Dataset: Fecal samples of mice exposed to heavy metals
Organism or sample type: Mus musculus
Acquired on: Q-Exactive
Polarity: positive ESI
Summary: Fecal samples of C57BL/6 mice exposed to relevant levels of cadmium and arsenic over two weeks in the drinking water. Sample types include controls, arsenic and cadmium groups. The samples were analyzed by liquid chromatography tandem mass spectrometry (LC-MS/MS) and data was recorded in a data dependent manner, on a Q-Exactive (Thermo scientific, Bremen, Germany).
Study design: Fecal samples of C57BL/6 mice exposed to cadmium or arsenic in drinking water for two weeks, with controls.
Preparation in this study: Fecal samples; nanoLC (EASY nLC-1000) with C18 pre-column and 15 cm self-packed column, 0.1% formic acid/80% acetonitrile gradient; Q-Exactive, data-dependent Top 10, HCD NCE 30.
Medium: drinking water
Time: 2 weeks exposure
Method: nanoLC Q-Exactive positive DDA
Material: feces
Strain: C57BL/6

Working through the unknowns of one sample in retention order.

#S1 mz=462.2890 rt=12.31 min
w, ≤ 15 %: 56.0504 [C3H6N+],61.0115,71.0864,97.1018 [C7H13+],99.0811,102.0556 [C4H8NO2+],107.0497,125.0966 [C8H13O+],189.1127 | s, > 50 %: 104.0534 [C4H10NS+],133.0321 [C5H9O2S+],150.0587 [C5H12NO2S+]
Interpretation: Best ion formula, uncertain: C23H44NO6S+. Confidence 0.72.

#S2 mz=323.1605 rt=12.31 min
w, ≤ 15 %: 120.0814 [C8H10N+],136.0761 [C8H10NO+],174.0556 [C10H8NO2+] | m, 15–50 %: 124.0763 [C7H10NO+] | s, > 50 %: 164.0710 [C9H10NO2+],182.0818 [C9H12NO3+]
Interpretation: Best ion formula, uncertain: C16H23N2O5+. Confidence 0.51.

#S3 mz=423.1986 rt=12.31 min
w, ≤ 15 %: 70.0661 [C4H8N+],86.0973 [C5H12N+],95.0863 [C7H11+],126.0919 [C7H12NO+],130.0867 [C6H12NO2+],171.1136 [C8H15N2O2+],172.0977 [C8H14NO3+],180.1023 [C10H14NO2+],341.1897,381.1886 [C16H33N2O4S2+ (C2H2O lost)] | m, 15–50 %: 129.1027 [C6H13N2O+],171.0844 [C9H15OS+],189.1241 [C8H17N2O3+],206.1545 [C13H20NO+],317.1906 [C15H29N2O3S+],318.1566 [C15H28NO2S2+],359.2009 [C17H31N2O4S+ (CH4OS lost)] | s, > 50 %: 84.0815 [C5H10N+],123.0810 [C8H11O+],187.0794 [C9H15O2S+],235.0826 [C10H19O2S2+],254.1580 [C14H24NOS+]
Interpretation: Likely formula C18H34N2O5S2 ([M+H]+, ion C18H35N2O5S2+). Likely class: Carboxylic acids and derivatives. Confidence 0.79.

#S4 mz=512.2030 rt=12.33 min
w, ≤ 15 %: 70.0660,86.0972 [C5H12N+],184.0740,261.1241 [C14H17N2O3+],267.1137 [C16H15N2O2+],309.1245 [C18H17N2O3+],313.1195,325.1196 [C18H17N2O4+],335.1040 | m, 15–50 %: 140.0710 [C7H10NO2+],148.0761 [C9H10NO+],287.1401 [C16H19N2O3+],299.1401 [C17H19N2O3+],353.1141 [C19H17N2O5+] | s, > 50 %: 327.1348 [C18H19N2O4+]
Interpretation: Best ion formula, uncertain: C26H30N3O8+. Confidence 0.75.

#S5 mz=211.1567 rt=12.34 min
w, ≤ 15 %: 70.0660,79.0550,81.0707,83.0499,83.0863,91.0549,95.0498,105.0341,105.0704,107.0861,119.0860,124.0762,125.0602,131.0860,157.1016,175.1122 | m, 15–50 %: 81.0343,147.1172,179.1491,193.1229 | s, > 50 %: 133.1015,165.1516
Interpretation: Losses from the precursor: CH2O2 to 165.1516. Small ions: 124.0762 C7H10NO+, 70.0660 C4H8N+. Formula: undetermined. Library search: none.

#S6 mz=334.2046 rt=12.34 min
m, 15–50 %: 71.0864 [C5H11+],79.0550 [C6H7+],82.0659 [C5H8N+],84.0815 [C5H10N+],85.1020 [C6H13+],86.0971 [C5H12N+],107.0498 [C7H7O+],109.0653 [C7H9O+],123.0809 [C8H11O+],127.0758 [C7H11O2+],161.1329 [C12H17+],175.1487 [C13H19+],192.1024 [C11H14NO2+],193.1596 [C13H21O+],221.1542 [C14H21O2+],317.1793,334.2039 [C19H28NO4+ (precursor)] | s, > 50 %: 81.0707 [C6H9+],95.0862 [C7H11+],99.0811 [C6H11O+],113.0966 [C7H13O+],239.1647 [C14H23O3+ (C5H5NO lost)]
Interpretation: Best ion formula, uncertain: C19H28NO4+. Confidence 0.74.

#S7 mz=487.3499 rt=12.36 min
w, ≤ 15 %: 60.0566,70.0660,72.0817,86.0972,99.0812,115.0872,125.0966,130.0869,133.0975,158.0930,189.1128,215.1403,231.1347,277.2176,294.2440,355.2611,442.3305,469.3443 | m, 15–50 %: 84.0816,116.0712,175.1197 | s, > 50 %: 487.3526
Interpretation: Losses from the precursor: CH3NO to 442.3305. Formula candidates: C24H47N4O6+ (96% of fragment height). Under C24H47N4O6+: fragments: 442.3305 C23H44N3O5+, 355.2611 C19H35N2O4+, 294.2440 C18H32NO2+, 277.2176 C18H29O2+, 231.1347 C10H19N2O4+, 215.1403 C10H19N2O3+, 189.1128 C9H17O4+, 175.1197 C6H15N4O2+, 158.0930 C6H12N3O2+, 133.0975 C5H13N2O2+, 130.0869 C6H12NO2+, 125.0966 C8H13O+, 116.0712 C5H10NO2+, 115.0872 C5H11N2O+, 99.0812 C6H11O+, 86.0972 C5H12N+, 84.0816 C5H10N+, 72.0817 C4H10N+, 70.0660 C4H8N+. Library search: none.

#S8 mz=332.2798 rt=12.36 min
w, ≤ 15 %: 70.0661,81.0707 [C6H9+],100.0401,109.1018 [C8H13+],130.0657,175.0873,188.1080,241.0861,251.1556 | m, 15–50 %: 84.0816,95.0863 [C7H11+],110.0720,146.0277,146.0455,156.0774,157.0766,160.0761,278.2488 [C18H32NO+ (3 H2O lost)],287.1396 | s, > 50 %: 296.2595 [C18H34NO2+ (2 H2O lost)],314.2700 [C18H36NO3+ (H2O lost)],332.2805 [C18H38NO4+ (precursor)]
Interpretation: Best ion formula, uncertain: C18H38NO4+. Confidence 0.90.

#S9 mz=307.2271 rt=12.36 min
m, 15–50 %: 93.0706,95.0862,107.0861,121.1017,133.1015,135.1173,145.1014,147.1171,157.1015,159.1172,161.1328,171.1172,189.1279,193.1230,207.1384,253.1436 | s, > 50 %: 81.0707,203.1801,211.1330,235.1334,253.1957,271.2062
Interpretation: Losses from the precursor: 2 H2O to 271.2062, 3 H2O to 253.1957. Small ions: 161.1328 C12H17+, 159.1172 C12H15+, 147.1171 C11H15+, 145.1014 C11H13+, 135.1173 C10H15+, 133.1015 C10H13+, 121.1017 C9H13+, 107.0861 C8H11+, 95.0862 C7H11+, 93.0706 C7H9+, 81.0707 C6H9+. Formula: undetermined. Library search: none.

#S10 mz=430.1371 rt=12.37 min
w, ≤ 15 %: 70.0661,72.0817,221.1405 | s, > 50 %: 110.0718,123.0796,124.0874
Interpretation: Small ions: 124.0874 C6H10N3+, 110.0718 C5H8N3+. Often a marker: 110.0718 (histidine immonium); isomers are possible. Formula candidates: C20H24N5O2S2+ (96% of fragment height). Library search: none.

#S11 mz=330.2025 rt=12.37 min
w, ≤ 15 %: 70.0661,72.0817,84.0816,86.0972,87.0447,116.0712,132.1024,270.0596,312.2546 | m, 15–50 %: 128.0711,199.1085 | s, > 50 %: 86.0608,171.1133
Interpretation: Small ions: 132.1024 C6H14NO2+, 128.0711 C6H10NO2+, 86.0972 C5H12N+, 86.0608 C4H8NO+, 72.0817 C4H10N+. Formula candidates: C15H28N3O5+ (83% of fragment height). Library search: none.

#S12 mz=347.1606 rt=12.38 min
w, ≤ 15 %: 70.0661 [C4H8N+],84.0816 [C5H10N+],86.0972 [C5H12N+],116.0711 [C5H10NO2+],182.1545,285.1244 [C16H17N2O3+ (C2H6O2 lost)],285.1601 | s, > 50 %: 303.1349 [C16H19N2O4+ (C2H4O lost)],347.1612 [C18H23N2O5+ (precursor)]
Interpretation: Best ion formula, uncertain: C18H23N2O5+. The call may need more than this one scan. Confidence 0.62.

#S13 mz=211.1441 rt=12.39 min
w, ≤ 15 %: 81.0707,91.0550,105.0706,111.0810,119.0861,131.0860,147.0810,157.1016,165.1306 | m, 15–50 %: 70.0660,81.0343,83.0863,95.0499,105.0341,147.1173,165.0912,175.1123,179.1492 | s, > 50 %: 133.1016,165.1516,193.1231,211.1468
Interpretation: Small ions: 133.1016 C10H13+, 119.0861 C9H11+, 111.0810 C7H11O+, 105.0706 C8H9+, 95.0499 C6H7O+, 91.0550 C7H7+, 83.0863 C6H11+, 81.0707 C6H9+, 81.0343 C5H5O+, 70.0660 C4H8N+. Often a marker: 70.0660 (proline immonium); isomers are possible. Formula: undetermined. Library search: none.

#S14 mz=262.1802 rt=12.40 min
w, ≤ 15 %: 119.0860 | m, 15–50 %: 163.1122 [C11H15O+ (C5H9NO lost)],181.1228 [C11H17O2+ (C5H7N lost)],191.1072 [C12H15O2+ (C4H9N lost)],209.1179,227.1282 | s, > 50 %: 121.1017 [C9H13+],262.1808 [C16H24NO2+ (precursor)]
Interpretation: Best ion formula, uncertain: C16H24NO2+. Confidence 0.85.

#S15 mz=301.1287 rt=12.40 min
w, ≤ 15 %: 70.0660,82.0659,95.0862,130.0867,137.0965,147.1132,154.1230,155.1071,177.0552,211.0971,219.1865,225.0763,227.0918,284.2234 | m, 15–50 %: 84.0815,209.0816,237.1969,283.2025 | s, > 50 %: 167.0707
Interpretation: Small ions: 130.0867 C6H12NO2+, 84.0815 C5H10N+, 82.0659 C5H8N+. Often a marker: 84.0815 (lysine or pipecolate immonium); isomers are possible. Formula: undetermined. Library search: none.

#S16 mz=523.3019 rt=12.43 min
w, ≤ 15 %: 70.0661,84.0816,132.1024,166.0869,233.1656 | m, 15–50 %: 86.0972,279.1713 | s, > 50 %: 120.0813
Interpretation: Small ions: 132.1024 C6H14NO2+, 120.0813 C8H10N+, 86.0972 C5H12N+. Often a marker: 120.0813 (phenylalanine immonium), 86.0972 (leucine or isoleucine immonium); isomers are possible. Formula: undetermined. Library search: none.

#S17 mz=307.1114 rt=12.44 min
w, ≤ 15 %: 61.0116,81.0707,130.0656 [C9H8N+],133.0322 [C5H9O2S+],137.0463,174.0792,195.0922,204.0849 [C12H14NS+],243.0958 [C14H15N2S+ (CH2O2 + H2O lost)],261.1059,307.1129 [C15H19N2O3S+ (precursor)] | m, 15–50 %: 156.0812 [C11H10N+],162.0587 [C6H12NO2S+],289.1013 [C15H17N2O2S+ (H2O lost)] | s, > 50 %: 88.0400 [C3H6NO2+],213.1029 [C13H13N2O+ (C2H6O2S lost)]
Interpretation: Best ion formula, uncertain: C15H19N2O3S+. Confidence 0.56.

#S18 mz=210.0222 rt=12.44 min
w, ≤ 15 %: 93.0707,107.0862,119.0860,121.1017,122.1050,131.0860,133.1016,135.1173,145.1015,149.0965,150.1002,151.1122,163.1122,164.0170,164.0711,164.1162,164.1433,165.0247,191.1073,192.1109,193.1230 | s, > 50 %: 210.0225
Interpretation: Formula: undetermined. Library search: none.

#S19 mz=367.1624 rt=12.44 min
w, ≤ 15 %: 99.0448 [C5H7O2+],117.0553 [C5H9O3+],120.0814 [C8H10N+],135.0658 [C5H11O4+],156.0660 [C7H10NO3+],166.0867 [C9H12NO2+],183.1175 [C14H15+],185.1331 [C14H17+],186.0923 [C12H12NO+],193.1225 [C12H17O2+],229.1233,229.1590,257.1543 [C15H19N3O+•],271.1087 [C15H15N2O3+ (CH8N2O3 lost)],303.1599,307.1286 | m, 15–50 %: 191.0824 [C10H11N2O2+],289.1192 [C15H17N2O4+ (CH6N2O2 lost)],306.1460 [C15H20N3O4+ (CH3NO2 lost)],324.1564 [C15H22N3O5+ (HNCO lost)],367.1658 [C16H23N4O6+ (precursor)] | s, > 50 %: 190.0982 [C10H12N3O+]
Interpretation: Best ion formula, uncertain: C16H23N4O6+. This scan alone may not settle the call. Confidence 0.77.

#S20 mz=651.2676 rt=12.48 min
w, ≤ 15 %: 122.0604 [C7H8NO+],174.0553,243.1133,261.1240,285.1242 [C16H17N2O3+],313.1189 [C17H17N2O4+],406.1769 [C23H24N3O4+],449.1956 [C22H29N2O8+],474.1673 [C26H24N3O6+],475.1746 [C23H27N2O9+],589.2677 [C32H37N4O7+ (CH2O3 lost)],615.2466 [C33H35N4O8+ (2 H2O lost)] | m, 15–50 %: 448.1880 [C25H26N3O5+] | s, > 50 %: 140.0709 [C7H10NO2+],148.0759 [C9H10NO+],287.1393,303.1343
Interpretation: Likely formula C33H38N4O10 ([M+H]+, ion C33H39N4O10+). Confidence 0.81.

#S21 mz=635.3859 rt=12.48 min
w, ≤ 15 %: 87.0449 [C4H7O2+],177.1127 | m, 15–50 %: 133.0863 [C6H13O3+] | s, > 50 %: 89.0604 [C4H9O2+]
Interpretation: [M+H]+ of C28H58O15, probably HO-PEG14-OH, OCCOCCOCCOCCOCCOCCOCCOCCOCCOCCOCCOCCOCCOCCO. Likely class: Organooxygen compounds. Confidence 0.83.
Ranked candidates for C28H58O15 [M+H]+: HO-PEG14-OH, OCCOCCOCCOCCOCCOCCOCCOCCOCCOCCOCCOCCOCCOCCO, p=83%; something else, p=17%

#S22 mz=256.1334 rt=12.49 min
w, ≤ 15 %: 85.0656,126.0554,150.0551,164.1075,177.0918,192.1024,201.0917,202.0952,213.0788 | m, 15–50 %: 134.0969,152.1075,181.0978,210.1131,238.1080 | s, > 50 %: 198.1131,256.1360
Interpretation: Small ions: 134.0969 C9H12N+, 85.0656 C5H9O+. Formula: undetermined. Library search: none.
